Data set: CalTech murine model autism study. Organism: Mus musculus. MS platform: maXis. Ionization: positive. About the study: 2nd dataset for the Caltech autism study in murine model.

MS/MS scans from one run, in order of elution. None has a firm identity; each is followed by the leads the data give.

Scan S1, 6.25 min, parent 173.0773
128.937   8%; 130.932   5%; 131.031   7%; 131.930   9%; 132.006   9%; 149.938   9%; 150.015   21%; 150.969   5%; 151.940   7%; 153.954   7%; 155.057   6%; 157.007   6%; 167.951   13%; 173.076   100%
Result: Reads as inorganic or metal-containing ion. This scan alone may not settle the call. Estimated probability 0.73.

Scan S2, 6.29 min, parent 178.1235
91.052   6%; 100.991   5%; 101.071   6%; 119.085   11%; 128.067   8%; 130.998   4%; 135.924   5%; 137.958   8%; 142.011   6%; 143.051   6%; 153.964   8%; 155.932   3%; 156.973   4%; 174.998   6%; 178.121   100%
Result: Ion formula C11H16NO+; adduct and structure open. This scan alone may not settle the call.

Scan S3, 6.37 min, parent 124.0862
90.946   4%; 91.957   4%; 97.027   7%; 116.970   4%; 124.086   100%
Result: Best ion formula, uncertain: C6H10N3+.

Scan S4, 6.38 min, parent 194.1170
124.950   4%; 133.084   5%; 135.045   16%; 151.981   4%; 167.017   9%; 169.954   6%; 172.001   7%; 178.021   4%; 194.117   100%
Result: Best ion formula, uncertain: C11H16NO2+.

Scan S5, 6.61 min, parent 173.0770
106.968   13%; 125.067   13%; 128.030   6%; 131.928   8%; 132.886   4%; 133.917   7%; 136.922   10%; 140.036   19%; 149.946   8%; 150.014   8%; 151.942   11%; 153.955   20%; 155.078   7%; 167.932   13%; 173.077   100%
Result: Reads as inorganic or metal-containing ion. This scan alone may not settle the call. Estimated probability 0.52.

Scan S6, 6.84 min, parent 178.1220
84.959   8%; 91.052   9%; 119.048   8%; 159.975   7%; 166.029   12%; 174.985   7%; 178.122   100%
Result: Best ion formula, uncertain: C11H16NO+.

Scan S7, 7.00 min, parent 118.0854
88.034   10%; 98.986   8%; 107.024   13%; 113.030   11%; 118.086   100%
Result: Best ion formula, uncertain: C5H12NO2+.

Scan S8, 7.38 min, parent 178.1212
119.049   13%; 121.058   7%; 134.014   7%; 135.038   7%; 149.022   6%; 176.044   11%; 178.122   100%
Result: Ion formula C11H16NO+; adduct and structure open. This scan alone may not settle the call.

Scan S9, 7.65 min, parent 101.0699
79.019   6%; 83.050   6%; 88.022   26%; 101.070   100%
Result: Best ion formula, uncertain: C4H9N2O+. This scan alone may not settle the call.

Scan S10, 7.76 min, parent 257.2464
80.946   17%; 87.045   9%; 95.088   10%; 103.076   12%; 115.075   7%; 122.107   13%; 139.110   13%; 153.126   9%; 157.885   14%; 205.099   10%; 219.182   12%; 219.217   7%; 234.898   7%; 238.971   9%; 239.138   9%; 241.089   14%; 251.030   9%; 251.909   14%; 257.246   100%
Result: Ion formula C16H33O2+; adduct and structure open. This scan alone may not settle the call.

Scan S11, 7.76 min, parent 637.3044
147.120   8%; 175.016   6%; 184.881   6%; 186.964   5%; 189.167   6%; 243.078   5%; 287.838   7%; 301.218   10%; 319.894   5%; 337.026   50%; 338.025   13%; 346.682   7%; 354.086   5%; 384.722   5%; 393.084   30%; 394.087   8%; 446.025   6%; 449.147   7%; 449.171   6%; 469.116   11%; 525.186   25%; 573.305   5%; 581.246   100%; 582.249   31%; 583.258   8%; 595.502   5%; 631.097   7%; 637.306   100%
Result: Best ion formula, uncertain: C33H51O8P2+. Estimated probability 0.58.
Peaks: 637.306 precursor; 583.258 C29H45O8P2+ (loss of C4H6); 581.246 C29H43O8P2+ (loss of C4H8); 469.116 C21H27O8P2+; 449.147 C19H31O8P2+; 393.084 C15H23O8P2+; 243.078 C11H16O4P+; 175.016 C6H8O4P+
Structure candidates for C33H50O8P2 [M+H]+, most likely first: CC(C)(C)c1ccc(OP2(=O)OCC3(CO2)COP(=O)(Oc2ccc(C(C)(C)C)cc2C(C)(C)C)OC3)c(C(C)(C)C)c1 (0.27); something else (0.73)

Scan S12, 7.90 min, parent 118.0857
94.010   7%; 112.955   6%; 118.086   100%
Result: Best ion formula, uncertain: C5H12NO2+. This scan alone may not settle the call.

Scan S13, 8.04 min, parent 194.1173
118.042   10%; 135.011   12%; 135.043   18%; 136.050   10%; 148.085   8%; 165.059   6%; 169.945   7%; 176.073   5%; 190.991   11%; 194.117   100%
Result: Best ion formula, uncertain: C11H16NO2+.

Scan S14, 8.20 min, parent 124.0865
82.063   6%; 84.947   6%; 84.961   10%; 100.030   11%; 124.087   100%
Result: Best ion formula, uncertain: C6H10N3+.

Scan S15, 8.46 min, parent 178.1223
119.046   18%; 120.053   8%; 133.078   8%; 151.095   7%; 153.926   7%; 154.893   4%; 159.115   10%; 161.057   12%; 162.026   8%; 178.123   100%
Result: Ion formula C11H16NO+; adduct and structure open. This scan alone may not settle the call.
